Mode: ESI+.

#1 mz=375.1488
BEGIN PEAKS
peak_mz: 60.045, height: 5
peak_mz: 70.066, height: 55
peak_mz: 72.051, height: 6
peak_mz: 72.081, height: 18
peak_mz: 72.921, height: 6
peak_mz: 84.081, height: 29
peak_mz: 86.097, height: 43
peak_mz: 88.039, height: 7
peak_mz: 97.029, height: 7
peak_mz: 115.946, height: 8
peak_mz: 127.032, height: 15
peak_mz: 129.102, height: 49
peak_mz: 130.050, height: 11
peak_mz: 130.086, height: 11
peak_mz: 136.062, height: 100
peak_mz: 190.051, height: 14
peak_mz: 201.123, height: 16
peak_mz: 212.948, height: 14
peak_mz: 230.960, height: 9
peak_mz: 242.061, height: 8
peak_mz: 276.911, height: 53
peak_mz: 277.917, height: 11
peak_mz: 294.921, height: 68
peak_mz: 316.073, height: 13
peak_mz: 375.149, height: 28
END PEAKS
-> Low-mass fragments fit 136.062 C5H6N5+, 130.086 C6H12NO2+, 130.050 C5H8NO3+, 129.102 C6H13N2O+, 97.029 C5H5O2+, 88.039 C3H6NO2+, 86.097 C5H12N+, 84.081 C5H10N+, 72.081 C4H10N+, 70.066 C4H8N+, 60.045 C2H6NO+. It comes off at 22 s.

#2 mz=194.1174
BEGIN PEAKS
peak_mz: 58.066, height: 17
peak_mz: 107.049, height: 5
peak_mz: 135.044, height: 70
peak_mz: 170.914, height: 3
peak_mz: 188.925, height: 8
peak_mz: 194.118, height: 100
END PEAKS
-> Tentatively (4-carboxyphenyl)methyl-trimethylazanium, C[N+](C)(C)Cc1ccc(C(=O)O)cc1 (C11H16NO2, [M]+). It comes off at 44 s.
Candidates for C11H16NO2 [M]+, with the chance of each: (4-carboxyphenyl)methyl-trimethylazanium, C[N+](C)(C)Cc1ccc(C(=O)O)cc1: 0.57 | (3-carboxyphenyl)methyl-trimethylazanium, C[N+](C)(C)Cc1cccc(C(=O)O)c1: 0.06 | not listed: 0.37
Peak formulas, by exact mass: 194.118 C11H16NO2+ (precursor) | 135.044 C8H7O2+ loss of C3H9N | 107.049 C7H7O+ loss of C4H9NO | 58.066 C3H8N+

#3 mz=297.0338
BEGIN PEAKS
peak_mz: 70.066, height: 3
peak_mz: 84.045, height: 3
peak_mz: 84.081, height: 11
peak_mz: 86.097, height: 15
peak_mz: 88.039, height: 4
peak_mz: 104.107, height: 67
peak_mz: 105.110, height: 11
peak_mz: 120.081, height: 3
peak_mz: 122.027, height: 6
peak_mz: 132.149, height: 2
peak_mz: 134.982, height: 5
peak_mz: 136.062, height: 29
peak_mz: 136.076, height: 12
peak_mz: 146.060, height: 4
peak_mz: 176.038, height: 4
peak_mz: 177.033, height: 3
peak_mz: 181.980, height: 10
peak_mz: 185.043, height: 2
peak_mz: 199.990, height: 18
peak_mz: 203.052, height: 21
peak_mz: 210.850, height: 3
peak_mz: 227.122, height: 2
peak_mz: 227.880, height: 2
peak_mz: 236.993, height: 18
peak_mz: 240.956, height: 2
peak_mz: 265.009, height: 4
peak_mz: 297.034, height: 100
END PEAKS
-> Low-mass fragments fit 88.039 C3H6NO2+, 86.097 C5H12N+, 84.081 C5H10N+. It comes off at 21 s.

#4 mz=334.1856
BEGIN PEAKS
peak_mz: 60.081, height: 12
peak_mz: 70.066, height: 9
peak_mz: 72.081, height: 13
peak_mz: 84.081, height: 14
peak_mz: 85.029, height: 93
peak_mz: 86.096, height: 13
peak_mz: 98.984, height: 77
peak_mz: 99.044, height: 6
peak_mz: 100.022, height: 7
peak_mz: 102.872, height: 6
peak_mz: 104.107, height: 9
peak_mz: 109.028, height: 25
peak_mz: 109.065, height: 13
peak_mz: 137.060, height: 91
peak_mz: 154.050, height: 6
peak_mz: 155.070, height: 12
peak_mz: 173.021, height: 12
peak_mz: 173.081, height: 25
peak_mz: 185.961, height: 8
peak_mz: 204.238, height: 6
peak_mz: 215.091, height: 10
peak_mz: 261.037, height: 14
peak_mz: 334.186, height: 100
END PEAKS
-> A weak lead: CAR 8:1;O3, C15H27NO7, [M+H]+. It comes off at 22 s.
Peak formulas, by exact mass: 334.186 C15H28NO7+ (precursor) | 215.091 C10H15O5+ | 173.081 C8H13O4+ | 155.070 C8H11O3+ | 154.050 C7H8NO3+ | 137.060 C8H9O2+ | 109.065 C7H9O+ | 109.028 C6H5O2+ | 104.107 C5H14NO+ | 99.044 C5H7O2+ | 86.096 C5H12N+ | 85.029 C4H5O2+ | 84.081 C5H10N+ | 72.081 C4H10N+ | 70.066 C4H8N+ | 60.081 C3H10N+

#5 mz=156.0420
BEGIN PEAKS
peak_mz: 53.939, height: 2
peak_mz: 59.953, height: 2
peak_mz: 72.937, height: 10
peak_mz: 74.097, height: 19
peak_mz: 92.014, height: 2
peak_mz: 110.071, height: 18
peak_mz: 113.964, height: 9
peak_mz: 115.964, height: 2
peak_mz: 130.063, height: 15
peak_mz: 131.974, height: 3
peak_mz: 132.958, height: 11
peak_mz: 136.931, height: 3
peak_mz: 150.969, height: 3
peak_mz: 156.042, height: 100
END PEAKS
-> Reads as inorganic or metal-containing ion. This scan alone may not settle the call. It comes off at 42 s.

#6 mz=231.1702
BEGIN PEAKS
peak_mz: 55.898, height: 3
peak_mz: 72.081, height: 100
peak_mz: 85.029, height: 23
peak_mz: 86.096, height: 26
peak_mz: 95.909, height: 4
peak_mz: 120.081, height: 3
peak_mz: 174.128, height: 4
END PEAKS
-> Ion C11H23N2O3+, likely [M+H]+ of C11H22N2O3; structure open. It comes off at 41 s.
Candidates for C11H22N2O3 [M+H]+, with the chance of each: Valylleucine, CC(C)CC(NC(=O)C(N)C(C)C)C(=O)O: 0.07 | ValylIsoleucine, CCC(C)C(NC(=O)C(N)C(C)C)C(=O)O: 0.07 | not listed: 0.86
Peak formulas, by exact mass: 86.096 C5H12N+ | 85.029 C4H5O2+ | 72.081 C4H10N+

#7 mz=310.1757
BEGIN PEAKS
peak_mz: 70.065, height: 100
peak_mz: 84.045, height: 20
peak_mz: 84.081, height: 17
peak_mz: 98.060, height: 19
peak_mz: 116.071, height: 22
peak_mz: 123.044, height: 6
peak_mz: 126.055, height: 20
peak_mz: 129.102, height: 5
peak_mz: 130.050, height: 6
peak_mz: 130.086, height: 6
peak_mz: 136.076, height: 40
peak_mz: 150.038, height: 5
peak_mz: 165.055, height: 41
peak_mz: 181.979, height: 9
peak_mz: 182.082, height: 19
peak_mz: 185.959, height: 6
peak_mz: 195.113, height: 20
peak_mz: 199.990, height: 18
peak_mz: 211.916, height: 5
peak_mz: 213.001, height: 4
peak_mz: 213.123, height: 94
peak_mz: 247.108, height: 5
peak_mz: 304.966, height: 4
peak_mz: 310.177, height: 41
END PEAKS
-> [M+H]+ of C15H23N3O4; probably Pro-Pro-Pro, O=C(O)C1CCCN1C(=O)C1CCCN1C(=O)C1CCCN1 or a near isomer. It comes off at 24 s.
Candidates for C15H23N3O4 [M+H]+, with the chance of each: Pro-Pro-Pro, O=C(O)C1CCCN1C(=O)C1CCCN1C(=O)C1CCCN1: 0.73 | not listed: 0.27
Peak formulas, by exact mass: 310.177 C15H24N3O4+ (precursor) | 247.108 C13H15N2O3+ loss of C2H9NO | 213.123 C10H17N2O3+ loss of C5H7NO | 195.113 C10H15N2O2+ | 182.082 C9H12NO3+ | 165.055 C9H9O3+ | 136.076 C8H10NO+ | 130.086 C6H12NO2+ | 130.050 C5H8NO3+ | 129.102 C6H13N2O+ | 126.055 C6H8NO2+ | 123.044 C7H7O2+ | 116.071 C5H10NO2+ | 98.060 C5H8NO+ | 84.081 C5H10N+ | 84.045 C4H6NO+ | 70.065 C4H8N+

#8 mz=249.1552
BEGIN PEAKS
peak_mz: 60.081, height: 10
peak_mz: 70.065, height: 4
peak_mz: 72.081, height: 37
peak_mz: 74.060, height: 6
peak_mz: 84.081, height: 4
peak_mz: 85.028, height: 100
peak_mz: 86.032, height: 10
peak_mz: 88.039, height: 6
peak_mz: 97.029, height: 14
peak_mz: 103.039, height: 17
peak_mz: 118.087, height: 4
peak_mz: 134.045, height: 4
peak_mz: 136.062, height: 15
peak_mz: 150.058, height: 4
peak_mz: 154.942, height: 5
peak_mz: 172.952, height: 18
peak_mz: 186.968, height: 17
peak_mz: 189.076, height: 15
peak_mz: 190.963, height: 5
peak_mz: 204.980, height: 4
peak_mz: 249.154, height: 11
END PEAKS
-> Low-mass fragments fit 136.062 C5H6N5+, 88.039 C3H6NO2+, 74.060 C3H8NO+, 72.081 C4H10N+, 60.081 C3H10N+. It comes off at 23 s.

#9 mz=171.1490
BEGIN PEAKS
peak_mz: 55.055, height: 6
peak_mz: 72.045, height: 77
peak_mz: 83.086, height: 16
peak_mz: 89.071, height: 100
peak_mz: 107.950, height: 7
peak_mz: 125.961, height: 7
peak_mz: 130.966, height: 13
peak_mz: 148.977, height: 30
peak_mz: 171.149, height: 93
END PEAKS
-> Ion C9H19N2O+, likely [M+H]+ of C9H18N2O; structure open. It comes off at 34 s.
Candidates for C9H18N2O [M+H]+, with the chance of each: 3-Cyclohexyl-1,1-dimethylurea, CN(C)C(=O)NC1CCCCC1: 0.27 | not listed: 0.73
Peak formulas, by exact mass: 171.149 C9H19N2O+ (precursor) | 89.071 C3H9N2O+ loss of C6H10 | 83.086 C6H11+ loss of C3H8N2O | 72.045 C3H6NO+ loss of C6H13N | 55.055 C4H7+

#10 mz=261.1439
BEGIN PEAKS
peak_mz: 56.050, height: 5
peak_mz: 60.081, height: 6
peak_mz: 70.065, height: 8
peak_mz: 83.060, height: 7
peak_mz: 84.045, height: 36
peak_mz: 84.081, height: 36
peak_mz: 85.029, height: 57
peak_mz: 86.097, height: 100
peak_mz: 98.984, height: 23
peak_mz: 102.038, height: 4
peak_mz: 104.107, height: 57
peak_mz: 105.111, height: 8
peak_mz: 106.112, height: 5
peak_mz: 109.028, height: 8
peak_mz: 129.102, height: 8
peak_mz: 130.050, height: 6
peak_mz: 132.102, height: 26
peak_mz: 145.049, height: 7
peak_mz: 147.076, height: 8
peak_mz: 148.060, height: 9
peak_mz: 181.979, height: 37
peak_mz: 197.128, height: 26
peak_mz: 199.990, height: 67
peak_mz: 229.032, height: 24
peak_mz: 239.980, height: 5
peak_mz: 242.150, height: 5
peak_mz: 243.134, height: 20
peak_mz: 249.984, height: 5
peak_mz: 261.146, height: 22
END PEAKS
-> Ion C11H21N2O5+, likely [M+H]+ of C11H20N2O5; structure open. Class: Carboxylic acids and derivatives. It comes off at 26 s.
Peak formulas, by exact mass: 261.146 C11H21N2O5+ (precursor) | 243.134 C11H19N2O4+ loss of H2O | 197.128 C10H17N2O2+ loss of CH2O2 + H2O | 148.060 C5H10NO4+ | 147.076 C5H11N2O3+ | 145.049 C6H9O4+ | 132.102 C6H14NO2+ | 130.050 C5H8NO3+ | 129.102 C6H13N2O+ | 109.028 C6H5O2+ | 104.107 C5H14NO+ | 86.097 C5H12N+ | 85.029 C4H5O2+ | 84.081 C5H10N+ | 84.045 C4H6NO+ | 83.060 C4H7N2+ | 70.065 C4H8N+ | 60.081 C3H10N+ | 56.050 C3H6N+

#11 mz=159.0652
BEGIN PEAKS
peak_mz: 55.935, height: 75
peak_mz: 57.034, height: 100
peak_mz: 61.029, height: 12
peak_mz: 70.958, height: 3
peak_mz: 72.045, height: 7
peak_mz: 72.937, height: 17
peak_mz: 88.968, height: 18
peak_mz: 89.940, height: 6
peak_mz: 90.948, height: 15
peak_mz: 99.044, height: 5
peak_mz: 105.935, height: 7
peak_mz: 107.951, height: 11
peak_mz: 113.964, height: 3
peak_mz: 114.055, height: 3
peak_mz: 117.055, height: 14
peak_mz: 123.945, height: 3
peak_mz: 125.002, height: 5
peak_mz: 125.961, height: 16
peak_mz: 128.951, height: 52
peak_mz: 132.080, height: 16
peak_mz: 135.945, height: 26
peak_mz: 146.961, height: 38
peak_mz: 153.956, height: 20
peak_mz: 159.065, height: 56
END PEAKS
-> Tentative composition C7H11O4+. Much of the strong signal is not assigned to this ion. It comes off at 43 s.

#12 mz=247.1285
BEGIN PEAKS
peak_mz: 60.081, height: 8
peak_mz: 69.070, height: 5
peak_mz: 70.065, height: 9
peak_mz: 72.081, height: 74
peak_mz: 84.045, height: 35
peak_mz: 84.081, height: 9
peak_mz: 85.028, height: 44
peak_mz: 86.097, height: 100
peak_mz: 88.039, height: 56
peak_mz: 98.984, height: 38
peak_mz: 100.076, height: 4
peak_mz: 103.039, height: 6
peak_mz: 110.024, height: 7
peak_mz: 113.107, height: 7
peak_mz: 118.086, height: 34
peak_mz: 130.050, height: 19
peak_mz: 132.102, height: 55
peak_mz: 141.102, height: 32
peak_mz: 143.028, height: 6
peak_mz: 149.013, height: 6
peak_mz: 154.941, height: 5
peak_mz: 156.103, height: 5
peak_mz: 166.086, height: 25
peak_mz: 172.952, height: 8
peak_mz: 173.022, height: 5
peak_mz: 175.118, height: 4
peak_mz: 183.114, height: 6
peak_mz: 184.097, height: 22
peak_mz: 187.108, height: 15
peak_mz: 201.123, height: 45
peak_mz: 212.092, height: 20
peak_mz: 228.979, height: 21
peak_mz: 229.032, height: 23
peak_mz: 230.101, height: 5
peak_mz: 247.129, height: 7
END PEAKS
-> Ion C10H19N2O5+, likely [M+H]+ of C10H18N2O5; structure open. Class: Carboxylic acids and derivatives. This scan alone may not settle the call. It comes off at 25 s.
Candidates for C10H18N2O5 [M+H]+, with the chance of each: gamma-glutamylvaline, CC(C)C(NC(=O)CCC(N)C(=O)O)C(=O)O: 0.32 | H-glu-val-oh, CC(C)C(NC(=O)C(N)CCC(=O)O)C(=O)O: 0.05 | 2-amino-5-[[(1S)-1-carboxybutyl]amino]-5-oxopentanoic acid, CCCC(NC(=O)CCC(N)C(=O)O)C(=O)O: 0.05 | not listed: 0.58
Peak formulas, by exact mass: 247.129 C10H19N2O5+ (precursor) | 212.092 C10H14NO4+ loss of H2O + NH3 | 201.123 C9H17N2O3+ loss of CH2O2 | 187.108 C8H15N2O3+ loss of C2H4O2 | 184.097 C9H14NO3+ loss of CH5NO2 | 183.114 C9H15N2O2+ loss of CH2O2 + H2O | 166.086 C9H12NO2+ loss of CH7NO3 | 156.103 C8H14NO2+ loss of C2H5NO3 | 141.102 C7H13N2O+ | 132.102 C6H14NO2+ | 130.050 C5H8NO3+ | 118.086 C5H12NO2+ | 113.107 C6H13N2+ | 110.024 C5H4NO2+ | 103.039 C4H7O3+ | 88.039 C3H6NO2+ | 86.097 C5H12N+ | 85.028 C4H5O2+ | 84.081 C5H10N+ | 84.045 C4H6NO+ | 72.081 C4H10N+ | 70.065 C4H8N+ | 69.070 C5H9+ | 60.081 C3H10N+

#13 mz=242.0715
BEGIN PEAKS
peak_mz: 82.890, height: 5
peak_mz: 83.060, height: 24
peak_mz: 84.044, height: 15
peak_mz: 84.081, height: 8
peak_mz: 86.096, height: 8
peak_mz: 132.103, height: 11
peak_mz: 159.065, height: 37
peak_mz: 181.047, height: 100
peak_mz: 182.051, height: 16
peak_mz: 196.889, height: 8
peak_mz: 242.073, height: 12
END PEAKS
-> [M+Na]+ of C9H14O6; probably triacetin, CC(=O)OCC(COC(C)=O)OC(C)=O or a near isomer. The selected precursor is its M+1 isotope peak. It comes off at 36 s.

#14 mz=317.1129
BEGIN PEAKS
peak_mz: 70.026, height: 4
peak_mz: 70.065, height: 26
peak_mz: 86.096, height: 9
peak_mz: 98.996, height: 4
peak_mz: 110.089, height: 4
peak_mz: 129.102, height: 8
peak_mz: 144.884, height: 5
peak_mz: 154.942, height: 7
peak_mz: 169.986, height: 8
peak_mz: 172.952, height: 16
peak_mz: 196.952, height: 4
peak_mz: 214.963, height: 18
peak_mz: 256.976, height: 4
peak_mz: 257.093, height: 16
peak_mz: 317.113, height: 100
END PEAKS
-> Losses from the precursor: C2H4O2 to 257.093. Low-mass fragments fit 86.096 C5H12N+, 70.065 C4H8N+. It comes off at 26 s.

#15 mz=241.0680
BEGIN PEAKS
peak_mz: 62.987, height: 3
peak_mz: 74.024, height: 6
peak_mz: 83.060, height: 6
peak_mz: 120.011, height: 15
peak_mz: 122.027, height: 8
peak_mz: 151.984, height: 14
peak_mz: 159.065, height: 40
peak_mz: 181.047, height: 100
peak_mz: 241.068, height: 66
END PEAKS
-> Likely triacetin, CC(=O)OCC(COC(C)=O)OC(C)=O (C9H14O6, [M+Na]+). It comes off at 33 s.
Candidates for C9H14O6 [M+Na]+, with the chance of each: triacetin, CC(=O)OCC(COC(C)=O)OC(C)=O: 0.83 | not listed: 0.17
Peak formulas, by exact mass: 241.068 C9H14NaO6+ (precursor) | 181.047 C7H10NaO4+ loss of C2H4O2 | 159.065 C7H11O4+ loss of C2H3NaO2

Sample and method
Organism: Mus musculus
Acquired on: Q Exactive
Study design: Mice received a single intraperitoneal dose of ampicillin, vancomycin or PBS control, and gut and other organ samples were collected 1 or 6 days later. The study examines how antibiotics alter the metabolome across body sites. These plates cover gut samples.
Material: duodenum
Extract: methanol-water (1:1)
Method: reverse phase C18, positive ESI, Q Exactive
Title: ABX 3D Mouse Plates 1-16
